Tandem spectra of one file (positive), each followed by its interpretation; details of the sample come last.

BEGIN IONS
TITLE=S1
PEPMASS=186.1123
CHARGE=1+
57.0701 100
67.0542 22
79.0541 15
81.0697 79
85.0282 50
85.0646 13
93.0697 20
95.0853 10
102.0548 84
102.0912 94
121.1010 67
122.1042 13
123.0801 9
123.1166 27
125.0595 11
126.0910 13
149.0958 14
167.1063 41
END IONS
C9H16NO3+; most likely C9H15NO3 as [M+H]+. No structure assigned. Confidence 0.82. Elutes at 2.4 min.
Candidates for C9H15NO3 [M+H]+, with the chance of each: CC(=O)CC(=O)NC(=O)CC(C)C (in silico) (0.07); 2-methyl-N-(3-oxobutanoyl)butanamide, CCC(C)C(=O)NC(=O)CC(C)=O (0.06); N-(3-oxobutanoyl)pentanamide, CCCCC(=O)NC(=O)CC(C)=O (0.04); something else (0.83)
Annotated peaks: 57.0701 C4H9+ (C5H7NO3 lost); 67.0542 C5H7+ (C4H9NO3 lost); 79.0541 C6H7+ (C3H9NO3 lost); 81.0697 C6H9+ (C3H7NO3 lost); 85.0282 C4H5O2+ (C5H11NO lost); 85.0646 C5H9O+ (C4H7NO2 lost); 93.0697 C7H9+ (C2H7NO3 lost); 95.0853 C7H11+ (C2H5NO3 lost); 102.0548 C4H8NO2+ (C5H8O lost); 102.0912 C5H12NO+ (C4H4O2 lost); 123.0801 C8H11O+ (CH5NO2 lost); 125.0595 C7H9O2+ (C2H7NO lost); 126.0910 C7H12NO+ (C2H4O2 lost)

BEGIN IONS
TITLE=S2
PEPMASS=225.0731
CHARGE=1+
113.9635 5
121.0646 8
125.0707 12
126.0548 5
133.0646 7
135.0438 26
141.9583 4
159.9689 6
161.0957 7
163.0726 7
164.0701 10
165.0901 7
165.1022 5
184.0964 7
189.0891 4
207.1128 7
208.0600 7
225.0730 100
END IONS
Best ion formula, uncertain: C9H14NaO5+. A better scan would help confirm this. Elutes at 2.4 min.

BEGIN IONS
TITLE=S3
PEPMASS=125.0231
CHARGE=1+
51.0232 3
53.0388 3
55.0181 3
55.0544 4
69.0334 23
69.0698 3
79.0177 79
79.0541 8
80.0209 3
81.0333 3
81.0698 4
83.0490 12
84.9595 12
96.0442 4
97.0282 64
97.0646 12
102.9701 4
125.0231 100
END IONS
C6H5O3+; most likely C6H4O3 as [M+H]+. No structure assigned. Confidence 0.76. Elutes at 2.3 min.
Candidates for C6H4O3 [M+H]+, with the chance of each: 2,5-Furandicarboxaldehyde, O=Cc1ccc(C=O)o1 (0.05); 6-oxopyran-3-carbaldehyde, O=Cc1ccc(=O)oc1 (0.04); 2-(5-oxofuran-2-ylidene)acetaldehyde, O=CC=C1C=CC(=O)O1 (0.04); 7,8-dioxabicyclo[4.2.0]octa-1,3,5-trien-2-ol, Oc1cccc2ooc12 (0.03); something else (0.84)
Annotated peaks: 51.0232 C4H3+ (C2H2O3 lost); 53.0388 C4H5+ (C2O3 lost); 69.0334 C4H5O+ (C2O2 lost); 79.0177 C5H3O+ (CH2O2 lost); 81.0333 C5H5O+ (CO2 lost); 97.0282 C5H5O2+ (CO lost); 125.0231 C6H5O3+ precursor

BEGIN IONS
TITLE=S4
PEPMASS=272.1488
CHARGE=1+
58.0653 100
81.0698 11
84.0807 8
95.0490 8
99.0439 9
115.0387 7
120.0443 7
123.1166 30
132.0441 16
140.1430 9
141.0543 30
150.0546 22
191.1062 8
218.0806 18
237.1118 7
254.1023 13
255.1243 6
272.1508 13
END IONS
Best ion formula, uncertain: C13H22NO5+. Confidence 0.71. Elutes at 2.3 min.
Candidates for C13H21NO5 [M+H]+, with the chance of each: 2-(2,2,6,6-tetramethylpiperidin-4-yl)oxybut-2-enedioic acid, CC1(C)CC(OC(=CC(=O)O)C(=O)O)CC(C)(C)N1 (0.18); something else (0.82)
Annotated peaks: 58.0653 C3H8N+; 81.0698 C6H9+ (C7H13NO5 lost); 84.0807 C5H10N+ (C8H12O5 lost); 95.0490 C6H7O+ (C7H15NO4 lost); 99.0439 C5H7O2+ (C8H15NO3 lost); 115.0387 C5H7O3+ (C8H15NO2 lost); 120.0443 C7H6NO+ (C6H16O4 lost); 123.1166 C9H15+ (C4H7NO5 lost); 132.0441 C8H6NO+ (C5H16O4 lost); 140.1430 C9H18N+ (C4H4O5 lost); 141.0543 C7H9O3+ (C6H13NO2 lost); 191.1062 C12H15O2+ (CH7NO3 lost); 237.1118 C13H17O4+ (H2O + NH3 lost); 272.1508 C13H22NO5+ precursor

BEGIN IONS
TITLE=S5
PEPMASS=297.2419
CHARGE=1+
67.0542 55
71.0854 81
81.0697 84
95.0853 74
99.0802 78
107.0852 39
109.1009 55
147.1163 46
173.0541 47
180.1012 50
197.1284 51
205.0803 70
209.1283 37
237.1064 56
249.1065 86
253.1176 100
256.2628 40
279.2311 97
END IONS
Composition C18H33O3+; not identified further. Confidence 1.00. Elutes at 2.2 min.
Annotated peaks: 67.0542 C5H7+; 71.0854 C5H11+; 81.0697 C6H9+; 95.0853 C7H11+; 99.0802 C6H11O+ (C12H22O2 lost); 107.0852 C8H11+ (C10H22O3 lost); 109.1009 C8H13+ (C10H20O3 lost); 147.1163 C11H15+ (C7H18O3 lost); 279.2311 C18H31O2+ (H2O lost)

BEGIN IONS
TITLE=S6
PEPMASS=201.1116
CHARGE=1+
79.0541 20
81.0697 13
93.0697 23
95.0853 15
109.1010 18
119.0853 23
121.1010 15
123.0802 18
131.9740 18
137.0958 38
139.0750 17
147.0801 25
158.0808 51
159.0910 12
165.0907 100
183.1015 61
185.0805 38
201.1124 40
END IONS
C10H17O4+; most likely C10H16O4 as [M+H]+. No structure assigned. Confidence 0.75. Elutes at 2.2 min.
Annotated peaks: 79.0541 C6H7+ (C4H10O4 lost); 81.0697 C6H9+ (C4H8O4 lost); 93.0697 C7H9+ (C3H8O4 lost); 95.0853 C7H11+ (C3H6O4 lost); 109.1010 C8H13+ (C2H4O4 lost); 119.0853 C9H11+ (CH6O4 lost); 123.0802 C8H11O+ (C2H6O3 lost); 137.0958 C9H13O+ (CH2O2 + H2O lost); 139.0750 C8H11O2+ (C2H6O2 lost); 147.0801 C10H11O+ (3 H2O lost); 165.0907 C10H13O2+ (2 H2O lost); 183.1015 C10H15O3+ (H2O lost); 185.0805 C9H13O4+ (CH4 lost); 201.1124 C10H17O4+ precursor

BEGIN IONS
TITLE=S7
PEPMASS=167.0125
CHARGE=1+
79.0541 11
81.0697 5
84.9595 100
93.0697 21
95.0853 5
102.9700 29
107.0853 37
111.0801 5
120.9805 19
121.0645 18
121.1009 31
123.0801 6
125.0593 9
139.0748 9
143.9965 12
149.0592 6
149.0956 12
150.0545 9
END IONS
Probably not a sample metabolite as such: calcium adduct ion, CaC5H7N2O2+. A better scan would help confirm this. Confidence 0.87. Elutes at 2.2 min.

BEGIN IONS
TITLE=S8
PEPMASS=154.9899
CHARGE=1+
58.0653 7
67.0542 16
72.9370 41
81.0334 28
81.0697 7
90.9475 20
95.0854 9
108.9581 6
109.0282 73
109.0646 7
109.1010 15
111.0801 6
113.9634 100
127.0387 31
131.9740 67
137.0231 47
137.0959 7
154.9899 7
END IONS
Probably not a sample metabolite as such: iron adduct ion, FeC4H7N2O+. Confidence 0.93. Elutes at 2.2 min.

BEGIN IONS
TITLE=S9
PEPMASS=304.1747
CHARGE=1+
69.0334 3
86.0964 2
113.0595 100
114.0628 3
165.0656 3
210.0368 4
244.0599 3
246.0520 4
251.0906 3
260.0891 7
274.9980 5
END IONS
Tentatively C=C(C)C(=O)OCCOCCOCCOC(=O)C(=C)C or a related isomer (C14H22O6, [M+NH4]+). Confidence 0.52. Elutes at 2.1 min.
Candidates for C14H22O6 [M+NH4]+, with the chance of each: C=C(C)C(=O)OCCOCCOCCOC(=O)C(=C)C (0.44); something else (0.56)
Annotated peaks: 113.0595 C6H9O2+ (C8H17NO4 lost)

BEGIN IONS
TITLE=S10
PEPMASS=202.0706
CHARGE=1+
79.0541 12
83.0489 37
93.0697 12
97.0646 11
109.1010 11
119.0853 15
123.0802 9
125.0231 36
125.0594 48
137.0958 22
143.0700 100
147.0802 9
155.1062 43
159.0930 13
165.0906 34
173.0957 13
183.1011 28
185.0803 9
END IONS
Best ion formula, uncertain: C8H12NO5+. Confidence 0.59. Elutes at 2.3 min.
Annotated peaks: 79.0541 C6H7+ (C2H5NO5 lost); 83.0489 C5H7O+ (C3H5NO4 lost); 93.0697 C7H9+ (CH3NO5 lost); 97.0646 C6H9O+ (C2H3NO4 lost); 125.0231 C6H5O3+ (C2H7NO2 lost); 125.0594 C7H9O2+ (CH3NO3 lost); 143.0700 C7H11O3+ (CHNO2 lost)

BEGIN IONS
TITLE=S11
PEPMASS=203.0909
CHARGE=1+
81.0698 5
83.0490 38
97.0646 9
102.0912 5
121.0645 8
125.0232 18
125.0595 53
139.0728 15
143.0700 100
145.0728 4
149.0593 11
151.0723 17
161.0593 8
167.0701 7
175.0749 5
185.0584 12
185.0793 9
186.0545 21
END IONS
C9H15O5+; most likely C9H14O5 as [M+H]+. No structure assigned. Confidence 0.79. Elutes at 2.3 min.
Annotated peaks: 81.0698 C6H9+ (C3H6O5 lost); 83.0490 C5H7O+ (C4H8O4 lost); 97.0646 C6H9O+ (C3H6O4 lost); 121.0645 C8H9O+ (CH6O4 lost); 125.0232 C6H5O3+ (C3H10O2 lost); 125.0595 C7H9O2+ (C2H6O3 lost); 143.0700 C7H11O3+ (C2H4O2 lost); 149.0593 C9H9O2+ (3 H2O lost); 167.0701 C9H11O3+ (2 H2O lost)

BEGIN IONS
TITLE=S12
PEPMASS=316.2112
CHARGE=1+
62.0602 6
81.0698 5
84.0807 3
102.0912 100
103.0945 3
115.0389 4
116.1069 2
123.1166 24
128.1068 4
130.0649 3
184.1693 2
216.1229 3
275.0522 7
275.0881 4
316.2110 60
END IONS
C16H30NO5+; most likely C16H29NO5 as [M+H]+. No structure assigned. Class: Fatty Acyls. Confidence 0.90. Elutes at 2.4 min.
Candidates for C16H29NO5 [M+H]+, with the chance of each: COC(=O)CCC(=O)OCCN1C(C)(C)CC(O)CC1(C)C (0.11); CC1(C)CC(OC(=O)CCCC(=O)O)CC(C)(C)N1CCO (in silico) (0.03); COC(=O)CCC(=O)OC1CC(C)(C)N(CCO)C(C)(C)C1 (in silico) (0.03); something else (0.83)
Annotated peaks: 62.0602 C2H8NO+; 81.0698 C6H9+; 102.0912 C5H12NO+; 123.1166 C9H15+ (C7H15NO5 lost); 316.2110 C16H30NO5+ precursor

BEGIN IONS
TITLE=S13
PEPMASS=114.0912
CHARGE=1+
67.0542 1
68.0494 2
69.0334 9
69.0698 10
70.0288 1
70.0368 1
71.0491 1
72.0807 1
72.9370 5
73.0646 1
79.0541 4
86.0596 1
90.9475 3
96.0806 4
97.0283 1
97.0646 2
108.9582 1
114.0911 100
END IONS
[M+H]+ of C6H11NO, probably Caprolactam, OC1=NCCCCC1. Confidence 0.73. Elutes at 2.4 min.
Candidates, with the chance of each: Caprolactam, OC1=NCCCCC1 as [M+H]+ (0.73); Aminocaproic acid, NCCCCCC(=O)O as [M+H-H2O]+ (0.08); something else (0.19)
Annotated peaks: 67.0542 C5H7+ (CH5NO lost); 68.0494 C4H6N+ (C2H6O lost); 69.0334 C4H5O+ (C2H7N lost); 69.0698 C5H9+ (CH3NO lost); 70.0288 C3H4NO+ (C3H8 lost); 71.0491 C4H7O+ (C2H5N lost); 72.0807 C4H10N+ (C2H2O lost); 73.0646 C4H9O+ (C2H3N lost); 79.0541 C6H7+ (H2O + NH3 lost); 86.0596 C4H8NO+ (C2H4 lost); 96.0806 C6H10N+ (H2O lost); 97.0646 C6H9O+ (NH3 lost); 114.0911 C6H12NO+ precursor

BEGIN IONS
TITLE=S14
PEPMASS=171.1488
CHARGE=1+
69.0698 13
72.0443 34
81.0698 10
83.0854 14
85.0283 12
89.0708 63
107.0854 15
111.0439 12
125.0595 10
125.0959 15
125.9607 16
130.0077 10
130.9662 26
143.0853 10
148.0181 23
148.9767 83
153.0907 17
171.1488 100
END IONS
Best ion formula, uncertain: C9H19N2O+. Elutes at 2.2 min.

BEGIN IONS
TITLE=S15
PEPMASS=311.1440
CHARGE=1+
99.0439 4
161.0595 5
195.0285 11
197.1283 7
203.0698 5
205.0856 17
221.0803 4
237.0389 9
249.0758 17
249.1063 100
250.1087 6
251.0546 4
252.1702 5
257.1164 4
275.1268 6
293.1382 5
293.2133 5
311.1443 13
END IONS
C10H20N6NaO4+; most likely C10H20N6O4 as [M+Na]+. No structure assigned. This ion alone may not settle the call. Confidence 0.76. Elutes at 2.4 min.
Annotated peaks: 99.0439 C5H7O2+; 249.1063 C8H14N6NaO2+ (C2H6O2 lost); 311.1443 C10H20N6NaO4+ precursor

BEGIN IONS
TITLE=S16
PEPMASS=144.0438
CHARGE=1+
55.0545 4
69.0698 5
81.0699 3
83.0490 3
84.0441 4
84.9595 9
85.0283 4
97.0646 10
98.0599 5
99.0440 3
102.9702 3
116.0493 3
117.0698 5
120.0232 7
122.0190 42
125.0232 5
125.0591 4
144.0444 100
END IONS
Best ion formula, uncertain: C9H6NO+. The call may need more than this one scan. Elutes at 2.2 min.

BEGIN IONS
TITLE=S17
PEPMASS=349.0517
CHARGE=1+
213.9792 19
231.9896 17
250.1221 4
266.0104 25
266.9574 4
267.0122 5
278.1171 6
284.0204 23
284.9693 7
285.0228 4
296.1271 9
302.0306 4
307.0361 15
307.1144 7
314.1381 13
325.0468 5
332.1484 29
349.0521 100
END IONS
Best ion formula, uncertain: C14H14NaO9+. This ion alone may not settle the call. Elutes at 2.3 min.

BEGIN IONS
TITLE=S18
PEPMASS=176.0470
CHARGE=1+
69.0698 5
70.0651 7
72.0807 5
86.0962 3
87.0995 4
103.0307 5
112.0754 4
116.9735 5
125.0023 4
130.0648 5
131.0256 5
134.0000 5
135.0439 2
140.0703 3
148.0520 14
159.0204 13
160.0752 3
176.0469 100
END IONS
Precursor loses NH3 to 159.0204, CO to 148.0520, C3H6 to 134.0000, CH3NO to 131.0256. Small ions: 140.0703 C7H10NO2+, 112.0754 C6H10NO+, 72.0807 C4H10N+, 70.0651 C4H8N+, 69.0698 C5H9+. Ranked ion formulas (unconfirmed): C7H11ClNO2+ 0.34; C6H11NO3P+ 0.15. Elutes at 2.2 min.

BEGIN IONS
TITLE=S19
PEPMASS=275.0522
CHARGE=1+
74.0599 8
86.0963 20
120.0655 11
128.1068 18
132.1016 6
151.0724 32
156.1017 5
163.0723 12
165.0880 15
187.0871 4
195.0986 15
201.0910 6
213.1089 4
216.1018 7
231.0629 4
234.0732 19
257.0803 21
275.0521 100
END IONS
Precursor loses CO2 to 231.0629. Small ions: 120.0655 C4H10NO3+, 74.0599 C3H8NO+. Elutes at 2.4 min.

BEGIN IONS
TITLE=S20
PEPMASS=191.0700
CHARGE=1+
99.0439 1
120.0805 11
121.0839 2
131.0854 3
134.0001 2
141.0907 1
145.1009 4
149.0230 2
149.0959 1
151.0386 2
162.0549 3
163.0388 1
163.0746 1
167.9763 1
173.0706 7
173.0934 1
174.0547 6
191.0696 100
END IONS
Precursor loses CO to 163.0746, C2H4 to 163.0388, C3H6 to 149.0230. Small ions: 141.0907 C8H13O2+, 131.0854 C10H11+, 99.0439 C5H7O2+. Elutes at 2.2 min.

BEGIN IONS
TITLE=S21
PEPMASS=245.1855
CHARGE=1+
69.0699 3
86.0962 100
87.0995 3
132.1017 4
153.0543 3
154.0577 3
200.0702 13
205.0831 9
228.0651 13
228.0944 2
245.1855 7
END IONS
C12H25N2O3+; most likely C12H24N2O3 as [M+H]+. No structure assigned. Class: Carboxylic acids and derivatives. A better scan would help confirm this. Confidence 0.90. Elutes at 2.4 min.
Annotated peaks: 86.0962 C5H12N+ (C7H13NO3 lost); 245.1855 C12H25N2O3+ precursor

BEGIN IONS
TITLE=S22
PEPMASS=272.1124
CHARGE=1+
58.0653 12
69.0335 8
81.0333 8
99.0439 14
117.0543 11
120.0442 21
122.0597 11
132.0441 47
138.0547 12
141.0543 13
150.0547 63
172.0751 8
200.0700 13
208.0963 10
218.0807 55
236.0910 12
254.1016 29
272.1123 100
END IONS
Tentatively O=C(O)c1ccccc1NCC(O)C(O)C(O)CO (C12H17NO6, [M+H]+). Confidence 0.70. Elutes at 2.2 min.
Candidates for C12H17NO6 [M+H]+, with the chance of each: O=C(O)c1ccccc1NCC(O)C(O)C(O)CO (0.70); something else (0.30)
Annotated peaks: 58.0653 C3H8N+; 69.0335 C4H5O+; 81.0333 C5H5O+ (C7H13NO5 lost); 99.0439 C5H7O2+ (C7H11NO4 lost); 117.0543 C5H9O3+ (C7H9NO3 lost); 120.0442 C7H6NO+ (C5H12O5 lost); 122.0597 C7H8NO+ (C5H10O5 lost); 132.0441 C8H6NO+ (C4H12O5 lost); 138.0547 C7H8NO2+ (C5H10O4 lost); 141.0543 C7H9O3+ (C5H9NO3 lost); 150.0547 C8H8NO2+ (C4H10O4 lost); 172.0751 C11H10NO+ (CH8O5 lost); 200.0700 C12H10NO2+ (H8O4 lost); 208.0963 C11H14NO3+ (CH2O2 + H2O lost); 218.0807 C12H12NO3+ (3 H2O lost); 236.0910 C12H14NO4+ (2 H2O lost); 254.1016 C12H16NO5+ (H2O lost); 272.1123 C12H18NO6+ precursor

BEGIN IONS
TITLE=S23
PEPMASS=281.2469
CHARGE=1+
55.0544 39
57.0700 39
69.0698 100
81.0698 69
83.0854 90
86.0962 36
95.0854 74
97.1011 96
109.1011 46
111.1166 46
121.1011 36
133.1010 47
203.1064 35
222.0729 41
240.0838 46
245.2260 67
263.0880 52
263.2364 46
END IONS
Precursor loses H2O to 263.2364, 2 H2O to 245.2260. Small ions: 111.1166 C8H15+, 109.1011 C8H13+, 97.1011 C7H13+, 95.0854 C7H11+, 83.0854 C6H11+, 81.0698 C6H9+, 69.0698 C5H9+, 57.0700 C4H9+, 55.0544 C4H7+. Elutes at 2.3 min.

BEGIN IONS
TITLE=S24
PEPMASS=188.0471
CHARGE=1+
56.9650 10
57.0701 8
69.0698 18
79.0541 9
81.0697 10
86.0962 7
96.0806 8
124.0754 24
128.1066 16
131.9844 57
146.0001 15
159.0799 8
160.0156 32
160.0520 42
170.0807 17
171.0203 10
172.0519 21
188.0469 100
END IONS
Precursor loses CO to 160.0520, C2H4 to 160.0156, C3H6 to 146.0001, C4H8 to 131.9844. Small ions: 124.0754 C7H10NO+, 96.0806 C6H10N+, 81.0697 C6H9+, 79.0541 C6H7+, 69.0698 C5H9+, 57.0701 C4H9+. Ranked ion formulas (unconfirmed): C8H11ClNO2+ 0.20. Elutes at 2.3 min.

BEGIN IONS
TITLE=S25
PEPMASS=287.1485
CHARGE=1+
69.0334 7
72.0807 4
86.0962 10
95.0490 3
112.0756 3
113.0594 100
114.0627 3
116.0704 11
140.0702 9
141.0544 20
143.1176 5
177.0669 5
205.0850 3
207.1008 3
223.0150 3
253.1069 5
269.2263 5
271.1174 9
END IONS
Best ion formula, uncertain: C14H23O6+. Confidence 0.58. Elutes at 2.2 min.
Candidates for C14H22O6 [M+H]+, with the chance of each: C=C(C)C(=O)OCCOCCOCCOC(=O)C(=C)C (0.44); something else (0.56)
Annotated peaks: 69.0334 C4H5O+; 113.0594 C6H9O2+ (C8H14O4 lost); 141.0544 C7H9O3+ (C7H14O3 lost); 253.1069 C13H17O5+ (CH6O lost); 271.1174 C13H19O6+ (CH4 lost)

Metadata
Sample origin: Alternaria
Mass spectrometer: Q Exactive
Material: fungal culture extract
Method: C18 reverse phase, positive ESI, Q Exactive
Extract: ethyl acetate
Time: 3 weeks
Project: Chemical and Genetic Fungal Diversity
Keywords: LCMS, ALTERNARIA
MassIVE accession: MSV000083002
